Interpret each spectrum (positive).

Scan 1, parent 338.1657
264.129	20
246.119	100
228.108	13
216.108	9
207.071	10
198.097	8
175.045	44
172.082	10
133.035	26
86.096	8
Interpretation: Fragments with one fitting formula: 86.096 C5H12N+. RT 0.3 min.

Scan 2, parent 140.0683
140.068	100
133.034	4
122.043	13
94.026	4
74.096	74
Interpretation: Tentative composition C5H11NNaO2+. This ion alone may not settle the call. RT 0.3 min.

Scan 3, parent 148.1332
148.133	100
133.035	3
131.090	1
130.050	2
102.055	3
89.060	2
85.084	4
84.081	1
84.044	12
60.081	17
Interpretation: The ion is C7H18NO2+. RT 0.3 min.

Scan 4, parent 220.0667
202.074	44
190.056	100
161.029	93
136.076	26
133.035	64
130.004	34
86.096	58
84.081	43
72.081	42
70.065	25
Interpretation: Losses from the precursor: CH2O to 190.056. RT 0.4 min.

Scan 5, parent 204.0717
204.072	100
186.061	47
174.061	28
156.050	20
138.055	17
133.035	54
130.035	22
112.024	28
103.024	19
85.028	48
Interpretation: Losses from the precursor: H2O to 186.061, CH2O to 174.061. RT 0.3 min.

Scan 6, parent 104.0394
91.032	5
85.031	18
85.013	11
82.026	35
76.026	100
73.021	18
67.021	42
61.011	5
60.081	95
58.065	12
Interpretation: Fragments with one fitting formula: 58.065 C3H8N+. RT 0.4 min.

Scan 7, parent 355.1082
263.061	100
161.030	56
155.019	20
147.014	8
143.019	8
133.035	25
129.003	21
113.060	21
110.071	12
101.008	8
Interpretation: Fragments with one fitting formula: 113.060 C6H9O2+, 110.071 C5H8N3+. RT 0.4 min.

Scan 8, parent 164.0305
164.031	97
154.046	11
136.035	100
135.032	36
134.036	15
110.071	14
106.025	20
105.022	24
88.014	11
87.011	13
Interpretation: Losses from the precursor: CO to 136.035. RT 0.4 min.

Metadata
Organism: Mus musculus
MS platform: Q Exactive
Method: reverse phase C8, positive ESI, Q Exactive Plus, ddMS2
Time: 12 days post infection
Material: colon contents
Treatment: uninfected control
Title: Mice GIMap Large-Intestine Positive
